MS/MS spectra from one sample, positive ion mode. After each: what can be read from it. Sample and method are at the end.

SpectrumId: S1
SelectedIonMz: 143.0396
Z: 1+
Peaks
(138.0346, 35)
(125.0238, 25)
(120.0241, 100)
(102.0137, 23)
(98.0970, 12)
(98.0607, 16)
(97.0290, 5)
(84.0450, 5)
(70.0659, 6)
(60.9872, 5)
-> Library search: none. Formula: undetermined. By mass alone: 98.0607 C5H8NO+, 84.0450 C4H6NO+, 70.0659 C4H8N+. Eluted at 10.7 min.

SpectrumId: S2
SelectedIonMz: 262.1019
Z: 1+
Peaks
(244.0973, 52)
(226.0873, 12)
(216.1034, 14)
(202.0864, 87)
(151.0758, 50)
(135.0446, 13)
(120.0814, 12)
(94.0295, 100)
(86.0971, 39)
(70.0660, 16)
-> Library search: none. Formula: undetermined. By mass alone: 120.0814 C8H10N+, 94.0295 C5H4NO+, 70.0660 C4H8N+. Commonly read as 70.0660 (proline immonium), though other structures fit. Eluted at 10.7 min.

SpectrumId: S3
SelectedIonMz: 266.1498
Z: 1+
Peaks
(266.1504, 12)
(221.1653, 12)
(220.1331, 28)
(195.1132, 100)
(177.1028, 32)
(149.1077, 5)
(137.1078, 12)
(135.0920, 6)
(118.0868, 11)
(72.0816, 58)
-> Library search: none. Tentative formulas, best first: C13H20N3O3+ (score 0.56, explains 79%). Assuming C13H20N3O3+: main product ions: 195.1132 C10H15N2O2+, 177.1028 C10H13N2O+, 149.1077 C9H13N2+, 137.1078 C8H13N2+, 135.0920 C8H11N2+, 118.0868 C5H12NO2+, 72.0816 C4H10N+. Neutral losses: C5H7NO3 to 137.1078. Eluted at 10.7 min.

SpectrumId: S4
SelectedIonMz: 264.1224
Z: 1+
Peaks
(264.1236, 100) precursor
(246.1131, 28) C14H16NO3+ (H2O lost)
(246.0777, 13)
(222.9613, 12)
(218.1188, 16) C13H16NO2+ (CH2O2 lost)
(218.0815, 11) C12H12NO3+ (C2H6O lost)
(204.1017, 19)
(204.0660, 19) C11H10NO3+ (C3H8O lost)
(81.0339, 11) C5H5O+
(70.0657, 17) C4H8N+
-> Tentative composition C14H18NO4+. (p = 0.81). Eluted at 10.7 min.

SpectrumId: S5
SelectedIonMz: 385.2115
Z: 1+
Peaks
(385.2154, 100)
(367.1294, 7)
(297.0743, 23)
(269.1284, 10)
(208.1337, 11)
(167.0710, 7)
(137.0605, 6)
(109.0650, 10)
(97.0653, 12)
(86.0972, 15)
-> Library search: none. Formula: undetermined. By mass alone: 137.0605 C8H9O2+, 109.0650 C7H9O+, 97.0653 C6H9O+, 86.0972 C5H12N+. Commonly read as 86.0972 (leucine or isoleucine immonium), though other structures fit. Eluted at 10.7 min.

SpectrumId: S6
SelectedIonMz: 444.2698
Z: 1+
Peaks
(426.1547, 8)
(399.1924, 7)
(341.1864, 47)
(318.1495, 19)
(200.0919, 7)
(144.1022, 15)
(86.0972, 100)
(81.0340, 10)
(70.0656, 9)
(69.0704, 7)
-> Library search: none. Formula: undetermined. By mass alone: 144.1022 C7H14NO2+, 86.0972 C5H12N+, 81.0340 C5H5O+, 70.0656 C4H8N+, 69.0704 C5H9+. Commonly read as 86.0972 (leucine or isoleucine immonium), though other structures fit. Eluted at 10.7 min.

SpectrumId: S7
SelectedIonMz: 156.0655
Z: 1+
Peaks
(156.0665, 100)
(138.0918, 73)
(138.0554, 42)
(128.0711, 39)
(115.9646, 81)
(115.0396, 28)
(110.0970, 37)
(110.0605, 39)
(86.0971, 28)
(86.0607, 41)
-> Tentative composition C7H10NO3+. The call may need more than this one scan. Eluted at 10.8 min.

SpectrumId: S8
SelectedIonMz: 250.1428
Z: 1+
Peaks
(250.1446, 100) precursor
(232.1555, 10)
(232.0969, 39)
(227.0824, 18)
(215.0709, 10)
(204.1020, 18) C12H14NO2+ (C2H6O lost)
(177.0550, 10) C10H9O3+ (C4H11N lost)
(164.0709, 15) C9H10NO2+ (C5H10O lost)
(162.0918, 9) C10H12NO+ (C4H8O2 lost)
(94.0291, 10) C5H4NO+
-> Tentative composition C14H20NO3+. This scan alone may not settle the call. (p = 0.68). Eluted at 10.8 min.

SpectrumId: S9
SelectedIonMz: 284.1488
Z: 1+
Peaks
(239.1760, 100)
(211.1811, 74)
(149.1330, 12) C11H17+
(137.0605, 19) C8H9O2+
(93.0707, 13) C7H9+
(90.0557, 80) C3H8NO2+
(88.0765, 13) C4H10NO+
(86.0974, 15) C5H12N+
(81.0708, 12) C6H9+
(81.0342, 12) C5H5O+
-> Tentative composition C14H22NO5+. Another ion of the same compound would help confirm this. (p = 0.51). Eluted at 10.8 min.

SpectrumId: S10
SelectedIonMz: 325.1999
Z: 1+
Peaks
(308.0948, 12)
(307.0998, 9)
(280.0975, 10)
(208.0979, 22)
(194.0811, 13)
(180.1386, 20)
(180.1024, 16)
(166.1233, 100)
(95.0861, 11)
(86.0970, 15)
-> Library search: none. Formula: undetermined. By mass alone: 166.1233 C10H16NO+, 95.0861 C7H11+, 86.0970 C5H12N+. Eluted at 10.8 min.

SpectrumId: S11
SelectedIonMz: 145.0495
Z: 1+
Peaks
(145.0501, 22) precursor
(131.9621, 6)
(127.0395, 31) C6H7O3+ (H2O lost)
(121.9667, 100)
(103.9563, 21)
(99.0447, 98) C5H7O2+ (CH2O2 lost)
(85.0290, 4) C4H5O2+ (C2H4O2 lost)
(81.0343, 8) C5H5O+ (CH2O2 + H2O lost)
(71.0500, 23) C4H7O+ (C2H2O3 lost)
(62.9300, 9)
-> The ion is C6H9O4+. (p = 0.99). Eluted at 10.8 min.

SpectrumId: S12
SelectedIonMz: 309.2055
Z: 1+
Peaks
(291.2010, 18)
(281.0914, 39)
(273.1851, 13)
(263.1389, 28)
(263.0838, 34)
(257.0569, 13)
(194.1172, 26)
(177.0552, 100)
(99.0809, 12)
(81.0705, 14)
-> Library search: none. Formula: undetermined. Neutral losses: 2 H2O to 273.1851. By mass alone: 99.0809 C6H11O+, 81.0705 C6H9+. Eluted at 10.8 min.

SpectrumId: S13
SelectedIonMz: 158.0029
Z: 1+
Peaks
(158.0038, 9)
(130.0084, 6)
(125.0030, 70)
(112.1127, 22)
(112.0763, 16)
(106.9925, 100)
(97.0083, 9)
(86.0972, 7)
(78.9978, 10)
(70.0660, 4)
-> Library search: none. Formula: undetermined. Eluted at 10.8 min.

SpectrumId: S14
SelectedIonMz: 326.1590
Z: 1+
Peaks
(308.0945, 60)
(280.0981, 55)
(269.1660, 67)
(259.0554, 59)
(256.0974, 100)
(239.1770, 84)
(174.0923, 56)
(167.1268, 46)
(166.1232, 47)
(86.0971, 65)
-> Tentative composition C16H24NO6+. Another ion of the same compound would help confirm this. Eluted at 10.8 min.

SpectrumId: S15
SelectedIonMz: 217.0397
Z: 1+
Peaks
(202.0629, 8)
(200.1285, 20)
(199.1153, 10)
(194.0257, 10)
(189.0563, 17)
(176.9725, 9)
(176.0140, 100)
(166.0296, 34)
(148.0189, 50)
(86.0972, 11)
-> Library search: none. Formula: undetermined. Eluted at 10.8 min.

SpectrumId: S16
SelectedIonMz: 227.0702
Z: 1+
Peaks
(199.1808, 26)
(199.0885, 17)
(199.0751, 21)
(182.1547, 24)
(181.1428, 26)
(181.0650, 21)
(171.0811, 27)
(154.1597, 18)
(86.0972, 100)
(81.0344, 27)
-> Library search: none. Formula: undetermined. Neutral losses: CO to 199.0751, CH2O2 to 181.0650. By mass alone: 86.0972 C5H12N+, 81.0344 C5H5O+. Commonly read as 86.0972 (leucine or isoleucine immonium), though other structures fit. Eluted at 10.8 min.

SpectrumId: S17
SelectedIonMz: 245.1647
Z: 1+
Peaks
(245.1646, 6) precursor
(217.1347, 8) C13H17N2O+ (C2H4 lost)
(200.1075, 100) C13H14NO+ (C2H7N lost)
(154.0741, 4)
(120.0813, 49) C8H10N+
(98.0971, 14) C6H12N+
(98.0607, 6) C5H8NO+
(86.0972, 8) C5H12N+
(70.0659, 47) C4H8N+
-> Tentative composition C15H21N2O+. (p = 0.84). Eluted at 10.8 min.

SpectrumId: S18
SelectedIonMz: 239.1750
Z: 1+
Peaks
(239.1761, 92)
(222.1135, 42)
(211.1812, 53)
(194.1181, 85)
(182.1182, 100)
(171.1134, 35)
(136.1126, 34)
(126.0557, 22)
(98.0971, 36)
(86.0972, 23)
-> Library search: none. Tentative formulas, best first: C13H23N2O2+ (score 0.52, explains 83%). Assuming C13H23N2O2+: fragments: 211.1812 C12H23N2O+, 194.1181 C11H16NO2+, 182.1182 C10H16NO2+, 171.1134 C8H15N2O2+, 136.1126 C9H14N+, 126.0557 C6H8NO2+, 98.0971 C6H12N+, 86.0972 C5H12N+. Neutral losses: CO to 211.1812, C2H7N to 194.1181, C5H8 to 171.1134. Eluted at 10.8 min.

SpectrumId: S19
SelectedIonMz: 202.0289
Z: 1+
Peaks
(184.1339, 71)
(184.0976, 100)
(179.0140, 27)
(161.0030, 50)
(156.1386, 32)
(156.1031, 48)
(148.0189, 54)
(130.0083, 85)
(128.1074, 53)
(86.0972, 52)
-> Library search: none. Formula: undetermined. Eluted at 10.8 min.

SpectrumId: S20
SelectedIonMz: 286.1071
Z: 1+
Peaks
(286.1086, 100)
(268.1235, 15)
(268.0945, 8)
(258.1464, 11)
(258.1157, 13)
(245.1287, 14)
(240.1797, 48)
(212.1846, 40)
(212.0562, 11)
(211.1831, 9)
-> Tentative composition C16H16NO4+. Another ion of the same compound would help confirm this. Some main peaks are unassigned, so the spectrum may be mixed. Eluted at 10.8 min.

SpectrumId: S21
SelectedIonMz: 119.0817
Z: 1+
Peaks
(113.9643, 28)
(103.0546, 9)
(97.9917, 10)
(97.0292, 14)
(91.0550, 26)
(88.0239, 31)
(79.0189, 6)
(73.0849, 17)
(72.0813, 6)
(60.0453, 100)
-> Tentative composition C4H11N2O2+. Another ion of the same compound would help confirm this. Eluted at 10.8 min.

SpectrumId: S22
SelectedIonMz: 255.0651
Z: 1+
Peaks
(237.1242, 42)
(227.0709, 100) C14H11O3+ (CO lost)
(195.1134, 33)
(183.0811, 32) C13H11O+ (C2O3 lost)
(181.0654, 24) C13H9O+ (C2H2O3 lost)
(177.1028, 55)
(165.0704, 38) C13H9+ (C2H2O4 lost)
(155.0860, 21) C12H11+ (C3O4 lost)
(152.0625, 25) C12H8+•
(105.0342, 21) C7H5O+
-> C15H11O4+; most likely C15H10O4 as [M+H]+. No structure assigned. (p = 0.87). Eluted at 10.8 min.

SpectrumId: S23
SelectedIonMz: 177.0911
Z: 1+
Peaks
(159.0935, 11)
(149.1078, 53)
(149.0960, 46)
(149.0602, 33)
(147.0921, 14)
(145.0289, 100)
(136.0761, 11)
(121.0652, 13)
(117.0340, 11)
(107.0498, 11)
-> Tentative composition C11H13O2+. Eluted at 10.9 min.

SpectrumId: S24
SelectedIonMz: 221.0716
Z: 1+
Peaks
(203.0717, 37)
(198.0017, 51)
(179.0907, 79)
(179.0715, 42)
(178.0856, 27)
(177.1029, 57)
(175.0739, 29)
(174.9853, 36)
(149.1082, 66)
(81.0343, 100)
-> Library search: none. Formula: undetermined. By mass alone: 81.0343 C5H5O+. Eluted at 10.9 min.

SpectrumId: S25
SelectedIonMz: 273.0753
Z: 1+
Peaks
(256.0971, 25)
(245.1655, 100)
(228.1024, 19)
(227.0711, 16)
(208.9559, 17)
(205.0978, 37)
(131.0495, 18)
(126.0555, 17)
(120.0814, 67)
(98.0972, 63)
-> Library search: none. Formula: undetermined. Neutral losses: CH2O2 to 227.0711. By mass alone: 126.0555 C6H8NO2+, 120.0814 C8H10N+, 98.0972 C6H12N+. Commonly read as 120.0814 (phenylalanine immonium), though other structures fit. Eluted at 10.9 min.

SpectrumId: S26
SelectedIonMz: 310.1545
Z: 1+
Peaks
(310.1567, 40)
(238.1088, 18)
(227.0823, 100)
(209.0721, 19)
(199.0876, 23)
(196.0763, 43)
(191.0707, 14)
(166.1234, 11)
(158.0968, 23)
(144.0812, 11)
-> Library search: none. Tentative formulas, best first: C18H20N3O2+ (score 0.59, explains 64%). If right, neutral C18H19N3O2, [M+H]+. Assuming C18H20N3O2+: main product ions: 227.0823 C13H11N2O2+, 209.0721 C13H9N2O+, 199.0876 C12H11N2O+, 196.0763 C13H10NO+, 166.1234 C10H16NO+, 158.0968 C11H12N+, 144.0812 C10H10N+. Eluted at 10.9 min.

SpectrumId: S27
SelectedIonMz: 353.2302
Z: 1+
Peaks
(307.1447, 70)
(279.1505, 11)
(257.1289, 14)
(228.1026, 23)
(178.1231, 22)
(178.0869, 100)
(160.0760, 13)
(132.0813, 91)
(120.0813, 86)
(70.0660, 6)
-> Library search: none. Formula: undetermined. By mass alone: 160.0760 C10H10NO+, 132.0813 C9H10N+, 120.0813 C8H10N+. Commonly read as 120.0813 (phenylalanine immonium), though other structures fit. Eluted at 10.9 min.

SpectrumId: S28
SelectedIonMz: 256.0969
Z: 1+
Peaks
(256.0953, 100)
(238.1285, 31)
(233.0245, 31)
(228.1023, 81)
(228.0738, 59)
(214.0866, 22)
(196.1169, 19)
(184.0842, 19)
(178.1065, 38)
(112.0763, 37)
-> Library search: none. Formula: undetermined. Neutral losses: CO to 228.1023, C2H2O to 214.0866. By mass alone: 112.0763 C6H10NO+. Eluted at 10.9 min.

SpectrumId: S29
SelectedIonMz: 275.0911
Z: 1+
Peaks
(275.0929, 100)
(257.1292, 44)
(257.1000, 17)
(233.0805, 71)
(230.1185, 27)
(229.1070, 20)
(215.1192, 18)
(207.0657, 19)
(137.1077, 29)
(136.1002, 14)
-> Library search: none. Formula: undetermined. Neutral losses: C2H2O to 233.0805. By mass alone: 137.1077 C8H13N2+. Eluted at 10.9 min.

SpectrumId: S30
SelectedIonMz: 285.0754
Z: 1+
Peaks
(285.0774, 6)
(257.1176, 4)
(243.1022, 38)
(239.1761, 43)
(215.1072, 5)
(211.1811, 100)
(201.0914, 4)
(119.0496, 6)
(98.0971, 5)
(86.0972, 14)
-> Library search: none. Formula: undetermined. By mass alone: 98.0971 C6H12N+, 86.0972 C5H12N+. Eluted at 10.9 min.

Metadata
Source given for the study: cereal vinegar sediment (food)
Mass spectrometer: Q Exactive HF-X
Preparation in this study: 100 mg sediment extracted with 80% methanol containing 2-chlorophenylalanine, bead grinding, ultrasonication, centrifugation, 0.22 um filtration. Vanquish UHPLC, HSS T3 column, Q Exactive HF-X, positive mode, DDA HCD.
Extract: 80% methanol
Material: cereal vinegar sediment
Method: positive mode, HSS T3, Q Exactive HF-X
Project: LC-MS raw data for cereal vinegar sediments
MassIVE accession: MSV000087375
